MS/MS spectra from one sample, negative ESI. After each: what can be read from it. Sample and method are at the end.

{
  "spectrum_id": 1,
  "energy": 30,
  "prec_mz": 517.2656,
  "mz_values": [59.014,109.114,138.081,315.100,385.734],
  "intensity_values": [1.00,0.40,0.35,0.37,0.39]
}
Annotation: Ion formula probably C25H41O11-. This scan alone may not settle the call. Much of the strong signal is not assigned to this ion. RT = 363 s

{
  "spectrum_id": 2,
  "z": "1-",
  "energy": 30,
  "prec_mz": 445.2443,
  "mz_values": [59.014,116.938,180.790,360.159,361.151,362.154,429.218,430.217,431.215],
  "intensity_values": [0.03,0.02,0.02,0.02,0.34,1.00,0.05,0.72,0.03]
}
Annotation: Ion formula probably C22H37O9-. This scan alone may not settle the call. RT = 362 s

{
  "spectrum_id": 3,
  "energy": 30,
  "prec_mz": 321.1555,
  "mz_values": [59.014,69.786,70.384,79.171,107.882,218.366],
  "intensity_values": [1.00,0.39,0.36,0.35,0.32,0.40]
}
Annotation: Composition C14H25O8-; not identified further. This scan alone may not settle the call. Much of the strong signal is not assigned to this ion. RT = 363 s

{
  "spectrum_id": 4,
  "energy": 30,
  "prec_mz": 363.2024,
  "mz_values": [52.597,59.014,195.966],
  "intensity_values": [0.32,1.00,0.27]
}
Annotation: Composition C17H31O8-; not identified further. This scan alone may not settle the call. RT = 363 s.
Assigned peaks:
- 59.014 C2H3O2-

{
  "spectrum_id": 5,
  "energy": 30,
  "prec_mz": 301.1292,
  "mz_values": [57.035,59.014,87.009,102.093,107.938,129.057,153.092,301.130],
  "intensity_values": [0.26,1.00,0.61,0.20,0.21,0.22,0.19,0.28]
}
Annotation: Ion formula probably C14H21O7-. The spectrum may be mixed. RT = 362 s.
Assigned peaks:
- 57.035 C3H5O-
- 59.014 C2H3O2-
- 87.009 C3H3O3-
- 153.092 C9H13O2-
- 301.130 C14H21O7- precursor

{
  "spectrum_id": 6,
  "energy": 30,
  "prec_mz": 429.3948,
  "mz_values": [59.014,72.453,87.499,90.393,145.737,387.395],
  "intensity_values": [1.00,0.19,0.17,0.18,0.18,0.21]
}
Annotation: Composition C26H53O4-; not identified further. This scan alone may not settle the call. The spectrum may be mixed. RT = 363 s.
Assigned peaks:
- 59.014 C2H3O2-

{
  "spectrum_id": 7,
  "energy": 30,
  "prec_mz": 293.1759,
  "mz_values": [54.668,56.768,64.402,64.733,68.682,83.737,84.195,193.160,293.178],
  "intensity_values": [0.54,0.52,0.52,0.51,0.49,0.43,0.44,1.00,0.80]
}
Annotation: Composition C17H25O4-; not identified further. This scan alone may not settle the call. Much of the strong signal is not assigned to this ion. RT = 363 s

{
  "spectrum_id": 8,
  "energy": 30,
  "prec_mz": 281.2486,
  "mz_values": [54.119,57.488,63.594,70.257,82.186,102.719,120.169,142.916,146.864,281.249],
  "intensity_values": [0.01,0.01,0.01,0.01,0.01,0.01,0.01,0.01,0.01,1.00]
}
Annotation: Ion formula probably C18H33O2-. This scan alone may not settle the call. RT = 362 s

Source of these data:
Organism or sample type: Caenorhabditis elegans
Acquired on: Thermo Orbitrap ID-X Tribrid
Preparation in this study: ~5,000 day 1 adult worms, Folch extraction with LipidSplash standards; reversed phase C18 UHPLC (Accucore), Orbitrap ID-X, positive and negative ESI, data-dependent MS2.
Medium: NGM plates with OP50, 51 mM NaCl
Genotype: wild type
Method: negative mode lipidomics, C18
Time: day 1 adult
Material: whole worms (day 1 adults)
Study: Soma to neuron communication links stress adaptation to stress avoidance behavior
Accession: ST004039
